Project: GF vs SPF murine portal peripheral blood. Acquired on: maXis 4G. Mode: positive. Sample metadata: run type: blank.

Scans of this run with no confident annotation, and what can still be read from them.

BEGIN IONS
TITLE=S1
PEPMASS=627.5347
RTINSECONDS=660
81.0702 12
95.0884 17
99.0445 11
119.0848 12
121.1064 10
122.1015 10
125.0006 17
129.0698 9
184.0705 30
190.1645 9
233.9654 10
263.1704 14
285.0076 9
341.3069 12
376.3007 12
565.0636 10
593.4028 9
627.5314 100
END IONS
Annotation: No formula scored well. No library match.

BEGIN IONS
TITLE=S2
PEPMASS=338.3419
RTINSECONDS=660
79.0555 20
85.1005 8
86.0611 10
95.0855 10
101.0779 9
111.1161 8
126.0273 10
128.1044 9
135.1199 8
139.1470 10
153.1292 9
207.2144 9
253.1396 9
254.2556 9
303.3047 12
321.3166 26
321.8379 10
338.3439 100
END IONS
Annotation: Likely the lipid FA 22:1 amide (C22H43NO, [M+H]+).

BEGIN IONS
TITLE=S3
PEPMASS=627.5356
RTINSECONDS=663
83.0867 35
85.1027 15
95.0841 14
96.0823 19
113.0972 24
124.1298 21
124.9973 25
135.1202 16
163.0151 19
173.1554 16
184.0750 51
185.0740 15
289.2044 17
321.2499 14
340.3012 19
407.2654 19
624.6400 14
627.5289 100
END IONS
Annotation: No formula scored well. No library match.

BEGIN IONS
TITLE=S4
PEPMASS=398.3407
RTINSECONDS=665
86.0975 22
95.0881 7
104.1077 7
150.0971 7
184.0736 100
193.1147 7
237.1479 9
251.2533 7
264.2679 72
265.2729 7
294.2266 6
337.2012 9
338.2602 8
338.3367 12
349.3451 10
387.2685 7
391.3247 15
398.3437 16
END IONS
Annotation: No formula scored well. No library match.

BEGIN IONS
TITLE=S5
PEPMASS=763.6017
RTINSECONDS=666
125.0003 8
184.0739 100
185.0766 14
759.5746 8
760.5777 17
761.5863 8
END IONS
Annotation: Tentatively the lipid PC 34:0 (C42H84NO8P, [M+H]+). What was isolated is the M+1 isotope of that ion. Estimated probability 0.51.

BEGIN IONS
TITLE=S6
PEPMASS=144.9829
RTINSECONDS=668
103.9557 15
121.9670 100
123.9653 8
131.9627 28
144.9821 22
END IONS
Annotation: Likely inorganic or metal-containing ion. Estimated probability 0.80.

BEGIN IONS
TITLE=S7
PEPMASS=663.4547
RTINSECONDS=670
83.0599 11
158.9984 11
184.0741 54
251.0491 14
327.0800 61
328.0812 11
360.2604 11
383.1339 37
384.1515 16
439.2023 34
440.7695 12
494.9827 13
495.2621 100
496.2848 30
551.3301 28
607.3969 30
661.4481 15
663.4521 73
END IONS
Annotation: Losses from the precursor: C4H8 to 607.3969. No formula scored well. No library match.

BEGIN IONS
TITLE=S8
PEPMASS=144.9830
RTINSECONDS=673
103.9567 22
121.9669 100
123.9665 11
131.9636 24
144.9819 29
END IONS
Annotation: Likely inorganic or metal-containing ion. This scan alone may not settle the call. Estimated probability 0.71.

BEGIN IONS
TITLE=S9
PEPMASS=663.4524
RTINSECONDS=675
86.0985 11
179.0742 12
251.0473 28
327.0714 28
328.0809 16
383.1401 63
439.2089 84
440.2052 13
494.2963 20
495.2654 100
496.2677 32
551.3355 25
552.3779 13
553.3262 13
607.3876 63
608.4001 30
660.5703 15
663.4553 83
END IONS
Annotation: The ion is C42H64O4P+.

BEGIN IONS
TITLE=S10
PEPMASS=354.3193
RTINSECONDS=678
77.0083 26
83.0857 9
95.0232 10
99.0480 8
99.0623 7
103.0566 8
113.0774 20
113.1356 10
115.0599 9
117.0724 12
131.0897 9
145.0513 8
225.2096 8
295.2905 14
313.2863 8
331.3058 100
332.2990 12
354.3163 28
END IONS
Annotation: No formula scored well. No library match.

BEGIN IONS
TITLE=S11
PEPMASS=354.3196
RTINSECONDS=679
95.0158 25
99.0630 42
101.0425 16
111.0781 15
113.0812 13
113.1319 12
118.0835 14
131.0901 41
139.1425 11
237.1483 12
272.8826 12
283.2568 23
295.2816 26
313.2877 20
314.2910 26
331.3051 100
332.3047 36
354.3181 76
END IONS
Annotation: No formula scored well. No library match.

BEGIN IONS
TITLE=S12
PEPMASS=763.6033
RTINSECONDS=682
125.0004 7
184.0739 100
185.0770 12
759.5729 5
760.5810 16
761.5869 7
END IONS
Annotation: Tentatively the lipid PC 34:0 (C42H84NO8P, [M+H]+). What was isolated is the M+1 isotope of that ion. Estimated probability 0.66.

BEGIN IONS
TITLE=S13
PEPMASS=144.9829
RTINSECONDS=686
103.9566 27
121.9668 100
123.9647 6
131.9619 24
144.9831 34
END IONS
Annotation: Best ion formula, uncertain: C5H2N2NaS+. The call may need more than this one scan. Some main peaks are unassigned, so the spectrum may be mixed.

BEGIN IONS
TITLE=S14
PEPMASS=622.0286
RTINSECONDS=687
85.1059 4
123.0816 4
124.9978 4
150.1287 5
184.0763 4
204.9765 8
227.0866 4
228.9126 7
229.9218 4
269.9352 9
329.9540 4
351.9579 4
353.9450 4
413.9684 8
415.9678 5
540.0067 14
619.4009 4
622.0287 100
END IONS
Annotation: No formula scored well. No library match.

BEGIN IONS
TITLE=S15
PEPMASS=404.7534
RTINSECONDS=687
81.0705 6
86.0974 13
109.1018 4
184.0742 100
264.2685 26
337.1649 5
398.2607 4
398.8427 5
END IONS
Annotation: No formula scored well. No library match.

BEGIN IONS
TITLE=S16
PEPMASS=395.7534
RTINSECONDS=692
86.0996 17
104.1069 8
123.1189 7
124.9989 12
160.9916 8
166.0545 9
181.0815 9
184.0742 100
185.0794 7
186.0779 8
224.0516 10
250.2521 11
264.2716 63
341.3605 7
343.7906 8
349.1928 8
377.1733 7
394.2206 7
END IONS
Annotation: No formula scored well. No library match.

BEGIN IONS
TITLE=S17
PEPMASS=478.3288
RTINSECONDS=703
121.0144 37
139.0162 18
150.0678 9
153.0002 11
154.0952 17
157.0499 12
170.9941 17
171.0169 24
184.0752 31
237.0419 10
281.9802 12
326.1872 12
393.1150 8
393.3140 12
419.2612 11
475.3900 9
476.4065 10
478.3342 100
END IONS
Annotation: Best ion formula, uncertain: C24H49NO6P+.

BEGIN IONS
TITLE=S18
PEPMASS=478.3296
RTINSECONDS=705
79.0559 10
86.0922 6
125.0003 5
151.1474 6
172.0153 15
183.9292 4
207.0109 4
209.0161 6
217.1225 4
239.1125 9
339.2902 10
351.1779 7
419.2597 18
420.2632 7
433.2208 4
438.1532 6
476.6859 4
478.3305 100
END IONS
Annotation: Tentatively the lipid LPC 16:0 (C24H50NO7P, [M+H-H2O]+).

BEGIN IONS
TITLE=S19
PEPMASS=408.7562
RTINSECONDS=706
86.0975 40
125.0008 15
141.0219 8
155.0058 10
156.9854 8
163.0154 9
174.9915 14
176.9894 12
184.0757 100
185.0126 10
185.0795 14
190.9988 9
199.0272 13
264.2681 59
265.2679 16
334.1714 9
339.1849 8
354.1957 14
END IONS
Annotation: No formula scored well. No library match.

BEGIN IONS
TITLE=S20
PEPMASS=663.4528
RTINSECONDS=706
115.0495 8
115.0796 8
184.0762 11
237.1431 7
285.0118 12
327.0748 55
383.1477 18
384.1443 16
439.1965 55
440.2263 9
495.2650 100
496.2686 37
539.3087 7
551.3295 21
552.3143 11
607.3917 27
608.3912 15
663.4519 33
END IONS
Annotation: The ion is C42H64O4P+. Some main peaks are unassigned, so the spectrum may be mixed.

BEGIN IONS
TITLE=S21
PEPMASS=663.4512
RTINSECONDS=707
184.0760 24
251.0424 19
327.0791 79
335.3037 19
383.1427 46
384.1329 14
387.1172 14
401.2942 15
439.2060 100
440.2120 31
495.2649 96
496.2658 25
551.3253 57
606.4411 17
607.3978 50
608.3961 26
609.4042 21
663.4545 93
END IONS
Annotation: The ion is C42H64O4P+. This scan alone may not settle the call.

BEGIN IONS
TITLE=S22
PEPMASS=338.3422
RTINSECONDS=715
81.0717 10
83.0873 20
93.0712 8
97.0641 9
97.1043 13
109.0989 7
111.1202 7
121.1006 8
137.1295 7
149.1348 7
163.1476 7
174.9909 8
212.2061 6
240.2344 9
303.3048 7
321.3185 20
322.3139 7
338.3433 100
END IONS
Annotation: The ion is C22H44NO+.

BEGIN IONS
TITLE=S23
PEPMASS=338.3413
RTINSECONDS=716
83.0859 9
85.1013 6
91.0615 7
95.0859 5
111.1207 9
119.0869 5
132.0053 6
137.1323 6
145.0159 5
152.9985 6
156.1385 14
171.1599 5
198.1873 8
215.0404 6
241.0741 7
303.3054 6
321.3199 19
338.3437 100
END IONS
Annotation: Best ion formula, uncertain: C22H44NO+.

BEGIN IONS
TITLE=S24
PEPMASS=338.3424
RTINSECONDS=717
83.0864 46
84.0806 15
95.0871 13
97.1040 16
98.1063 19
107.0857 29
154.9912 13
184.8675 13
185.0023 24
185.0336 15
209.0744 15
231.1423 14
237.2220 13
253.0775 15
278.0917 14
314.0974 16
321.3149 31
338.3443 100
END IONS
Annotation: Best ion formula, uncertain: C22H44NO+.

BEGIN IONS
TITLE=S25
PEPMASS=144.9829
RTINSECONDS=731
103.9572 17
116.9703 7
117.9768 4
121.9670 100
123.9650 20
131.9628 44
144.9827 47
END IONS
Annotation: Likely inorganic or metal-containing ion. Estimated probability 0.80.
